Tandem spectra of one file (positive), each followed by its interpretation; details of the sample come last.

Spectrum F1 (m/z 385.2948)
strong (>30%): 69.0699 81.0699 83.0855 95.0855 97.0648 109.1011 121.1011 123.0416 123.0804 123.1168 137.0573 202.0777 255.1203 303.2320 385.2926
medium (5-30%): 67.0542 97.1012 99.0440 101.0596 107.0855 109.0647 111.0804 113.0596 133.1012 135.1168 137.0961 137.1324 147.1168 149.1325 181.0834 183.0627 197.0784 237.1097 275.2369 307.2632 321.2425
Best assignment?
Best ion formula, uncertain: C22H41O5+. Eluted at 10.8 min.
Peaks: 67.0542 C5H7+ | 69.0699 C5H9+ | 81.0699 C6H9+ | 83.0855 C6H11+ | 95.0855 C7H11+ | 97.0648 C6H9O+ | 97.1012 C7H13+ | 99.0440 C5H7O2+ | 101.0596 C5H9O2+ | 107.0855 C8H11+ | 109.0647 C7H9O+ | 109.1011 C8H13+ | 111.0804 C7H11O+ | 113.0596 C6H9O2+ | 123.1168 C9H15+ | 133.1012 C10H13+ | 135.1168 C10H15+ | 137.0961 C9H13O+ | 137.1324 C10H17+ | 147.1168 C11H15+ | 149.1325 C11H17+ | 275.2369 C19H31O+ | 303.2320 C20H31O2+ (loss of C2H10O3) | 307.2632 C20H35O2+ (loss of C2H6O3) | 321.2425 C20H33O3+ (loss of C2H8O2) | 385.2926 C22H41O5+ precursor

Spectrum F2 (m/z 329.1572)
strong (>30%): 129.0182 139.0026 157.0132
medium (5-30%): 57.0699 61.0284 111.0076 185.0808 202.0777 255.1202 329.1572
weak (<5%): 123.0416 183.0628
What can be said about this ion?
Ion C14H26NaO7+, likely [M+Na]+ of C14H26O7; structure open. This scan alone may not settle the call. Eluted at 10.5 min.
Peaks: 57.0699 C4H9+ | 61.0284 C2H5O2+ | 111.0076 C5H3O3+ | 123.0416 C5H8NaO2+ | 129.0182 C5H5O4+ | 157.0132 C6H5O5+ | 183.0628 C7H12NaO4+ | 185.0808 C9H13O4+ | 255.1202 C11H20NaO5+ (loss of C3H6O2) | 329.1572 C14H26NaO7+ precursor

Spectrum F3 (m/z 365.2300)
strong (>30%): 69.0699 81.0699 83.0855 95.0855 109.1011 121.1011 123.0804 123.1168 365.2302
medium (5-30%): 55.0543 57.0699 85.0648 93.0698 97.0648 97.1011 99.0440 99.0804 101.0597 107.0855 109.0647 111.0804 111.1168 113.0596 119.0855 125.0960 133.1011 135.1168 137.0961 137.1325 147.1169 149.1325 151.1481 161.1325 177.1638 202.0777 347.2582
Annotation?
Best ion formula, uncertain: C19H34NaO5+. Eluted at 10.3 min.
Peaks: 55.0543 C4H7+ | 57.0699 C4H9+ | 69.0699 C5H9+ | 81.0699 C6H9+ | 83.0855 C6H11+ | 85.0648 C5H9O+ | 93.0698 C7H9+ | 95.0855 C7H11+ | 97.0648 C6H9O+ | 97.1011 C7H13+ | 99.0440 C5H7O2+ | 99.0804 C6H11O+ | 101.0597 C5H9O2+ | 107.0855 C8H11+ | 109.0647 C7H9O+ | 109.1011 C8H13+ | 111.0804 C7H11O+ | 111.1168 C8H15+ | 113.0596 C6H9O2+ | 119.0855 C9H11+ | 123.1168 C9H15+ | 125.0960 C8H13O+ | 133.1011 C10H13+ | 135.1168 C10H15+ | 137.0961 C9H13O+ | 137.1325 C10H17+ | 147.1169 C11H15+ | 149.1325 C11H17+ | 151.1481 C11H19+ | 161.1325 C12H17+ | 177.1638 C13H21+ | 365.2302 C19H34NaO5+ precursor

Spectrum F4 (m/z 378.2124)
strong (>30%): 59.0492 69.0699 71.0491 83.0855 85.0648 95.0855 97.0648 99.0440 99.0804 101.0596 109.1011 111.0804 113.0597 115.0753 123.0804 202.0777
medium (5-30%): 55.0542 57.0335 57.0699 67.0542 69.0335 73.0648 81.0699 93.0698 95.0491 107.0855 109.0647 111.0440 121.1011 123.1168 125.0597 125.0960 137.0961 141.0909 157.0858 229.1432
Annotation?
Ion C17H32NO8+, likely [M+NH4]+ of C17H28O8; structure open. Eluted at 10.3 min.
Chance of each structure for C17H28O8 [M+NH4]+: C(OCC(COCC1CO1)(COCC1CO1)COCC1CO1)C1CO1, p=13% | other, p=87%
Peaks: 55.0542 C4H7+ | 57.0335 C3H5O+ | 57.0699 C4H9+ | 59.0492 C3H7O+ | 67.0542 C5H7+ | 69.0335 C4H5O+ | 69.0699 C5H9+ | 71.0491 C4H7O+ | 73.0648 C4H9O+ | 81.0699 C6H9+ | 83.0855 C6H11+ | 85.0648 C5H9O+ | 93.0698 C7H9+ | 95.0491 C6H7O+ | 95.0855 C7H11+ | 97.0648 C6H9O+ | 99.0440 C5H7O2+ | 99.0804 C6H11O+ | 101.0596 C5H9O2+ | 107.0855 C8H11+ | 109.0647 C7H9O+ | 109.1011 C8H13+ | 111.0440 C6H7O2+ | 111.0804 C7H11O+ | 113.0597 C6H9O2+ | 115.0753 C6H11O2+ | 123.1168 C9H15+ | 125.0597 C7H9O2+ | 125.0960 C8H13O+ | 137.0961 C9H13O+ | 141.0909 C8H13O2+ | 157.0858 C8H13O3+ | 229.1432 C12H21O4+

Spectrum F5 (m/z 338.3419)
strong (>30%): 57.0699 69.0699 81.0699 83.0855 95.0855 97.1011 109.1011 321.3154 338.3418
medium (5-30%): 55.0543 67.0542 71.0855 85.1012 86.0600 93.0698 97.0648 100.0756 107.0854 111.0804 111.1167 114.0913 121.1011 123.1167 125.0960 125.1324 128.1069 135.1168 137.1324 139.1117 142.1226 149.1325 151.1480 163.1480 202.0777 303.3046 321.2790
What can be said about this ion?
Ion C22H44NO+, likely [M+H]+ of C22H43NO; structure open. Class: Fatty Acyls. Eluted at 10.6 min.
Peaks: 55.0543 C4H7+ | 57.0699 C4H9+ | 67.0542 C5H7+ | 69.0699 C5H9+ | 71.0855 C5H11+ | 81.0699 C6H9+ | 83.0855 C6H11+ | 85.1012 C6H13+ | 86.0600 C4H8NO+ | 93.0698 C7H9+ | 95.0855 C7H11+ | 97.0648 C6H9O+ | 97.1011 C7H13+ | 100.0756 C5H10NO+ | 107.0854 C8H11+ | 109.1011 C8H13+ | 111.0804 C7H11O+ | 111.1167 C8H15+ | 114.0913 C6H12NO+ | 123.1167 C9H15+ | 125.0960 C8H13O+ | 125.1324 C9H17+ | 128.1069 C7H14NO+ | 135.1168 C10H15+ | 137.1324 C10H17+ | 139.1117 C9H15O+ | 142.1226 C8H16NO+ | 149.1325 C11H17+ | 151.1480 C11H19+ | 163.1480 C12H19+ | 303.3046 C22H39+ (loss of H2O + NH3) | 321.3154 C22H41O+ (loss of NH3) | 338.3418 C22H44NO+ precursor

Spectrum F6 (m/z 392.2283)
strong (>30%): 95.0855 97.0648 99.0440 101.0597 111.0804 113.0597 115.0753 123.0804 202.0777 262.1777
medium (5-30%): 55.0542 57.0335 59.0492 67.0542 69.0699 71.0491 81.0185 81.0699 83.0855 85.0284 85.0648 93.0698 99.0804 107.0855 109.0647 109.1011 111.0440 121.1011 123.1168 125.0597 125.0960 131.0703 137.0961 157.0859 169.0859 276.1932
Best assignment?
Ion C18H34NO8+, likely [M+NH4]+ of C18H30O8; structure open. This scan alone may not settle the call. Eluted at 10.8 min.
Chance of each structure for C18H30O8 [M+NH4]+: CC(OCC1CO1)C(OCC1CO1)C(OCC1CO1)C(C)OCC1CO1, p=7% | C(OCC(COCC1CO1)C(COCC1CO1)COCC1CO1)C1CO1, p=4% | other, p=89%
Peaks: 55.0542 C4H7+ | 57.0335 C3H5O+ | 59.0492 C3H7O+ | 67.0542 C5H7+ | 69.0699 C5H9+ | 71.0491 C4H7O+ | 81.0185 CH5O4+ | 81.0699 C6H9+ | 83.0855 C6H11+ | 85.0284 C4H5O2+ | 85.0648 C5H9O+ | 93.0698 C7H9+ | 95.0855 C7H11+ | 97.0648 C6H9O+ | 99.0440 C5H7O2+ | 99.0804 C6H11O+ | 101.0597 C5H9O2+ | 107.0855 C8H11+ | 109.0647 C7H9O+ | 109.1011 C8H13+ | 111.0440 C6H7O2+ | 111.0804 C7H11O+ | 113.0597 C6H9O2+ | 115.0753 C6H11O2+ | 123.1168 C9H15+ | 125.0597 C7H9O2+ | 125.0960 C8H13O+ | 131.0703 C6H11O3+ | 137.0961 C9H13O+ | 157.0859 C8H13O3+ | 169.0859 C9H13O3+

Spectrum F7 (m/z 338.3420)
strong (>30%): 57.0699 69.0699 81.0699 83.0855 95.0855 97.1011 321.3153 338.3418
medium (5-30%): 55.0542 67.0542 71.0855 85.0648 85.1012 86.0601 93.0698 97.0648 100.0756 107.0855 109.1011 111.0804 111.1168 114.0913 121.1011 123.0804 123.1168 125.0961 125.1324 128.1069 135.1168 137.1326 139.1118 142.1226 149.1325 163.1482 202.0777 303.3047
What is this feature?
Ion C22H44NO+, likely [M+H]+ of C22H43NO; structure open. Class: Fatty Acyls. Eluted at 10.8 min.
Peaks: 55.0542 C4H7+ | 57.0699 C4H9+ | 67.0542 C5H7+ | 69.0699 C5H9+ | 71.0855 C5H11+ | 81.0699 C6H9+ | 83.0855 C6H11+ | 85.0648 C5H9O+ | 85.1012 C6H13+ | 86.0601 C4H8NO+ | 93.0698 C7H9+ | 95.0855 C7H11+ | 97.0648 C6H9O+ | 97.1011 C7H13+ | 100.0756 C5H10NO+ | 107.0855 C8H11+ | 109.1011 C8H13+ | 111.0804 C7H11O+ | 111.1168 C8H15+ | 114.0913 C6H12NO+ | 123.1168 C9H15+ | 125.0961 C8H13O+ | 125.1324 C9H17+ | 128.1069 C7H14NO+ | 135.1168 C10H15+ | 137.1326 C10H17+ | 139.1118 C9H15O+ | 142.1226 C8H16NO+ | 149.1325 C11H17+ | 163.1482 C12H19+ | 303.3047 C22H39+ (loss of H2O + NH3) | 321.3153 C22H41O+ (loss of NH3) | 338.3418 C22H44NO+ precursor

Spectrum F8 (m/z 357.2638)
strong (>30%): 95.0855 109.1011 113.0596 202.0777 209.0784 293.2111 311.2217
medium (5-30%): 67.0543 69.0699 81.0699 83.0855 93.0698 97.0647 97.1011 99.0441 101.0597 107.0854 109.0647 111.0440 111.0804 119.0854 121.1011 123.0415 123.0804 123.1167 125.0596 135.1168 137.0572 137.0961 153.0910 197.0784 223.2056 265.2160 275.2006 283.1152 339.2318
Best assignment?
Ion C20H37O5+, likely [M+H]+ of C20H36O5; structure open. Eluted at 10.5 min.
Peaks: 67.0543 C5H7+ | 69.0699 C5H9+ | 81.0699 C6H9+ | 83.0855 C6H11+ | 93.0698 C7H9+ | 95.0855 C7H11+ | 97.0647 C6H9O+ | 97.1011 C7H13+ | 99.0441 C5H7O2+ | 101.0597 C5H9O2+ | 107.0854 C8H11+ | 109.0647 C7H9O+ | 109.1011 C8H13+ | 111.0440 C6H7O2+ | 111.0804 C7H11O+ | 113.0596 C6H9O2+ | 119.0854 C9H11+ | 123.1167 C9H15+ | 125.0596 C7H9O2+ | 135.1168 C10H15+ | 137.0961 C9H13O+ | 153.0910 C9H13O2+ | 223.2056 C15H27O+ | 265.2160 C17H29O2+ (loss of C3H8O3) | 275.2006 C18H27O2+ (loss of C2H10O3) | 293.2111 C18H29O3+ (loss of C2H8O2) | 311.2217 C18H31O4+ (loss of C2H6O)

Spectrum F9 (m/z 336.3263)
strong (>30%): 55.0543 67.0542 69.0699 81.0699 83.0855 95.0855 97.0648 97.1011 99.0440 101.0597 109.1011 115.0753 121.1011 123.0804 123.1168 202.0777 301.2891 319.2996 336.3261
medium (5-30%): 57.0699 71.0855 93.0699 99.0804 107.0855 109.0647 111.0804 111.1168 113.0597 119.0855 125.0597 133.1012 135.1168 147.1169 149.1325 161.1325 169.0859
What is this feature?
Ion C22H42NO+, likely [M+H]+ of C22H41NO; structure open. Eluted at 10.8 min.
Peaks: 55.0543 C4H7+ | 57.0699 C4H9+ | 67.0542 C5H7+ | 69.0699 C5H9+ | 71.0855 C5H11+ | 81.0699 C6H9+ | 83.0855 C6H11+ | 93.0699 C7H9+ | 95.0855 C7H11+ | 97.0648 C6H9O+ | 97.1011 C7H13+ | 99.0804 C6H11O+ | 107.0855 C8H11+ | 109.0647 C7H9O+ | 109.1011 C8H13+ | 111.0804 C7H11O+ | 111.1168 C8H15+ | 119.0855 C9H11+ | 123.1168 C9H15+ | 133.1012 C10H13+ | 135.1168 C10H15+ | 147.1169 C11H15+ | 149.1325 C11H17+ | 161.1325 C12H17+ | 301.2891 C22H37+ (loss of H2O + NH3) | 319.2996 C22H39O+ (loss of NH3) | 336.3261 C22H42NO+ precursor

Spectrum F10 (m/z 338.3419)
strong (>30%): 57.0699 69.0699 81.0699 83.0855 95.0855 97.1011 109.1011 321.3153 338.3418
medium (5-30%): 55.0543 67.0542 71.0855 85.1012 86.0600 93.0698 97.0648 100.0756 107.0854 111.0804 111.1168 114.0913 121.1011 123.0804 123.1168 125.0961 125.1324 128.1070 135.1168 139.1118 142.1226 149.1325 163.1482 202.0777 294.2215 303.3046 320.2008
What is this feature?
Ion C22H44NO+, likely [M+H]+ of C22H43NO; structure open. Class: Fatty Acyls. Eluted at 10.2 min.
Peaks: 55.0543 C4H7+ | 57.0699 C4H9+ | 67.0542 C5H7+ | 69.0699 C5H9+ | 71.0855 C5H11+ | 81.0699 C6H9+ | 83.0855 C6H11+ | 85.1012 C6H13+ | 86.0600 C4H8NO+ | 93.0698 C7H9+ | 95.0855 C7H11+ | 97.0648 C6H9O+ | 97.1011 C7H13+ | 100.0756 C5H10NO+ | 107.0854 C8H11+ | 109.1011 C8H13+ | 111.0804 C7H11O+ | 111.1168 C8H15+ | 114.0913 C6H12NO+ | 123.1168 C9H15+ | 125.0961 C8H13O+ | 125.1324 C9H17+ | 128.1070 C7H14NO+ | 135.1168 C10H15+ | 139.1118 C9H15O+ | 142.1226 C8H16NO+ | 149.1325 C11H17+ | 163.1482 C12H19+ | 303.3046 C22H39+ (loss of H2O + NH3) | 321.3153 C22H41O+ (loss of NH3) | 338.3418 C22H44NO+ precursor

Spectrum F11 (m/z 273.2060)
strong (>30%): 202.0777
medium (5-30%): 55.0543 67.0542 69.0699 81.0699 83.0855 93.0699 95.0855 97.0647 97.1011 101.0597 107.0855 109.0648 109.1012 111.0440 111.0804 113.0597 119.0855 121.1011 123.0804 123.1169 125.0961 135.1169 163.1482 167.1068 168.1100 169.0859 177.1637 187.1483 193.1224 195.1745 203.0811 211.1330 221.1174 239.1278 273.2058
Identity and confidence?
Composition C15H29O4+; not identified further. Eluted at 10.6 min.
Peaks: 55.0543 C4H7+ | 67.0542 C5H7+ | 69.0699 C5H9+ | 81.0699 C6H9+ | 83.0855 C6H11+ | 93.0699 C7H9+ | 95.0855 C7H11+ | 97.0647 C6H9O+ | 97.1011 C7H13+ | 101.0597 C5H9O2+ | 107.0855 C8H11+ | 109.0648 C7H9O+ | 109.1012 C8H13+ | 111.0440 C6H7O2+ | 111.0804 C7H11O+ | 113.0597 C6H9O2+ | 119.0855 C9H11+ | 123.1169 C9H15+ | 125.0961 C8H13O+ | 135.1169 C10H15+ | 163.1482 C12H19+ | 177.1637 C13H21+ (loss of C2H8O4) | 187.1483 C14H19+ (loss of CH10O4) | 193.1224 C12H17O2+ (loss of C3H12O2) | 195.1745 C13H23O+ (loss of C2H6O3) | 211.1330 C12H19O3+ (loss of C3H10O) | 273.2058 C15H29O4+ precursor

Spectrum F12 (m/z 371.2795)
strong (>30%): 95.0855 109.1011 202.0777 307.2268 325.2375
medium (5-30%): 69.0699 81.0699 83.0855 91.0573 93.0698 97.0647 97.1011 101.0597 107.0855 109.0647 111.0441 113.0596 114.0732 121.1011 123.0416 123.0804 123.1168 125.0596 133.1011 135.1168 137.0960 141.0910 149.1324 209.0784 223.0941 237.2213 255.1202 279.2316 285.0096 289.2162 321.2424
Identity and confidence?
Ion C21H39O5+, likely [M+H]+ of C21H38O5; structure open. Eluted at 10.8 min.
Peaks: 69.0699 C5H9+ | 81.0699 C6H9+ | 83.0855 C6H11+ | 93.0698 C7H9+ | 95.0855 C7H11+ | 97.0647 C6H9O+ | 97.1011 C7H13+ | 101.0597 C5H9O2+ | 107.0855 C8H11+ | 109.0647 C7H9O+ | 109.1011 C8H13+ | 111.0441 C6H7O2+ | 113.0596 C6H9O2+ | 123.1168 C9H15+ | 125.0596 C7H9O2+ | 133.1011 C10H13+ | 135.1168 C10H15+ | 137.0960 C9H13O+ | 141.0910 C8H13O2+ | 149.1324 C11H17+ | 237.2213 C16H29O+ | 279.2316 C18H31O2+ (loss of C3H8O3) | 289.2162 C19H29O2+ (loss of C2H10O3) | 307.2268 C19H31O3+ (loss of C2H8O2) | 321.2424 C20H33O3+ (loss of CH6O2) | 325.2375 C19H33O4+ (loss of C2H6O)

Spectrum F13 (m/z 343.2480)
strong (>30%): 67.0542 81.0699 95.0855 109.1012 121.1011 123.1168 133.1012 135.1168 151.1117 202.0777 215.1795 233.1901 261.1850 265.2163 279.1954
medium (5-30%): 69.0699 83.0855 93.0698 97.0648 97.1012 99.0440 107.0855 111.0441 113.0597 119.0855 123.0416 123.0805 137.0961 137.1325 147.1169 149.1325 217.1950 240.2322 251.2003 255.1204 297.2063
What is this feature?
Ion C19H35O5+, likely [M+H]+ of C19H34O5; structure open. Eluted at 10.2 min.
Peaks: 67.0542 C5H7+ | 69.0699 C5H9+ | 81.0699 C6H9+ | 83.0855 C6H11+ | 93.0698 C7H9+ | 95.0855 C7H11+ | 97.0648 C6H9O+ | 97.1012 C7H13+ | 99.0440 C5H7O2+ | 107.0855 C8H11+ | 109.1012 C8H13+ | 111.0441 C6H7O2+ | 113.0597 C6H9O2+ | 119.0855 C9H11+ | 123.1168 C9H15+ | 133.1012 C10H13+ | 135.1168 C10H15+ | 137.0961 C9H13O+ | 137.1325 C10H17+ | 147.1169 C11H15+ | 149.1325 C11H17+ | 151.1117 C10H15O+ | 215.1795 C16H23+ | 217.1950 C16H25+ | 233.1901 C16H25O+ | 251.2003 C16H27O2+ (loss of C3H8O3) | 261.1850 C17H25O2+ (loss of C2H10O3) | 265.2163 C17H29O2+ (loss of C2H6O3) | 279.1954 C17H27O3+ (loss of C2H8O2) | 297.2063 C17H29O4+ (loss of C2H6O)

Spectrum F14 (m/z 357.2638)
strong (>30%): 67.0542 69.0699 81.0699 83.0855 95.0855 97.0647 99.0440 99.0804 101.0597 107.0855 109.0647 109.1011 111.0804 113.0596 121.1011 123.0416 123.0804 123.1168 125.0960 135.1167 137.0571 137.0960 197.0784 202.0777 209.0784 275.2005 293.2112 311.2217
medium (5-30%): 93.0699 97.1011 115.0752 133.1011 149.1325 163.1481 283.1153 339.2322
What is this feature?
Ion C20H37O5+, likely [M+H]+ of C20H36O5; structure open. Eluted at 10.4 min.
Peaks: 67.0542 C5H7+ | 69.0699 C5H9+ | 81.0699 C6H9+ | 83.0855 C6H11+ | 93.0699 C7H9+ | 95.0855 C7H11+ | 97.0647 C6H9O+ | 97.1011 C7H13+ | 99.0440 C5H7O2+ | 99.0804 C6H11O+ | 101.0597 C5H9O2+ | 107.0855 C8H11+ | 109.0647 C7H9O+ | 109.1011 C8H13+ | 111.0804 C7H11O+ | 113.0596 C6H9O2+ | 115.0752 C6H11O2+ | 123.1168 C9H15+ | 125.0960 C8H13O+ | 133.1011 C10H13+ | 135.1167 C10H15+ | 137.0960 C9H13O+ | 149.1325 C11H17+ | 163.1481 C12H19+ | 275.2005 C18H27O2+ (loss of C2H10O3) | 293.2112 C18H29O3+ (loss of C2H8O2) | 311.2217 C18H31O4+ (loss of C2H6O)

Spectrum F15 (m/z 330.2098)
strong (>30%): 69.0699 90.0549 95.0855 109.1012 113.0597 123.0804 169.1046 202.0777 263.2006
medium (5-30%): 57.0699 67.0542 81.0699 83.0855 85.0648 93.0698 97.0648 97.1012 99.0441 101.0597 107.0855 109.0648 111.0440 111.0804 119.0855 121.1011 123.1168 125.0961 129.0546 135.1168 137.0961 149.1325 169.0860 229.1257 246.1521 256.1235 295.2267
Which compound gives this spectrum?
Ion C17H32NO3S+, likely [M+H]+ of C17H31NO3S; structure open. This scan alone may not settle the call. Eluted at 10.1 min.
Peaks: 57.0699 C4H9+ | 67.0542 C5H7+ | 69.0699 C5H9+ | 81.0699 C6H9+ | 83.0855 C6H11+ | 85.0648 C5H9O+ | 90.0549 C3H8NO2+ | 93.0698 C7H9+ | 95.0855 C7H11+ | 97.0648 C6H9O+ | 97.1012 C7H13+ | 99.0441 C5H7O2+ | 101.0597 C5H9O2+ | 107.0855 C8H11+ | 109.0648 C7H9O+ | 109.1012 C8H13+ | 111.0440 C6H7O2+ | 111.0804 C7H11O+ | 113.0597 C6H9O2+ | 119.0855 C9H11+ | 123.1168 C9H15+ | 125.0961 C8H13O+ | 129.0546 C6H9O3+ | 135.1168 C10H15+ | 137.0961 C9H13O+ | 149.1325 C11H17+ | 169.0860 C9H13O3+ | 169.1046 C10H17S+ | 229.1257 C12H21O2S+ | 246.1521 C12H24NO2S+ (loss of C5H8O) | 263.2006 C17H27O2+ (loss of H5NOS)

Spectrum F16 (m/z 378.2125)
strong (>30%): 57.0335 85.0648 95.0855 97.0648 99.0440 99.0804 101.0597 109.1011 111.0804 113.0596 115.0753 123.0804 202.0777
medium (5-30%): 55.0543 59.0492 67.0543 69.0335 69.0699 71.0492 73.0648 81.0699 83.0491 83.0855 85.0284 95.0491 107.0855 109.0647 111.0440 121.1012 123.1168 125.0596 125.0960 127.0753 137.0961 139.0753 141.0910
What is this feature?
Ion C17H32NO8+, likely [M+NH4]+ of C17H28O8; structure open. Eluted at 10.8 min.
Chance of each structure for C17H28O8 [M+NH4]+: C(OCC(COCC1CO1)(COCC1CO1)COCC1CO1)C1CO1, p=13% | other, p=87%
Peaks: 55.0543 C4H7+ | 57.0335 C3H5O+ | 59.0492 C3H7O+ | 67.0543 C5H7+ | 69.0335 C4H5O+ | 69.0699 C5H9+ | 71.0492 C4H7O+ | 73.0648 C4H9O+ | 81.0699 C6H9+ | 83.0491 C5H7O+ | 83.0855 C6H11+ | 85.0284 C4H5O2+ | 85.0648 C5H9O+ | 95.0491 C6H7O+ | 95.0855 C7H11+ | 97.0648 C6H9O+ | 99.0440 C5H7O2+ | 99.0804 C6H11O+ | 101.0597 C5H9O2+ | 107.0855 C8H11+ | 109.0647 C7H9O+ | 109.1011 C8H13+ | 111.0440 C6H7O2+ | 111.0804 C7H11O+ | 113.0596 C6H9O2+ | 115.0753 C6H11O2+ | 123.1168 C9H15+ | 125.0596 C7H9O2+ | 125.0960 C8H13O+ | 127.0753 C7H11O2+ | 137.0961 C9H13O+ | 139.0753 C8H11O2+ | 141.0910 C8H13O2+

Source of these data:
Source given for the study: environmental samples
Run details: method: laboratory 19; material: marine dissolved organic matter, PPL extract; extract: PPL solid-phase extraction
Dataset: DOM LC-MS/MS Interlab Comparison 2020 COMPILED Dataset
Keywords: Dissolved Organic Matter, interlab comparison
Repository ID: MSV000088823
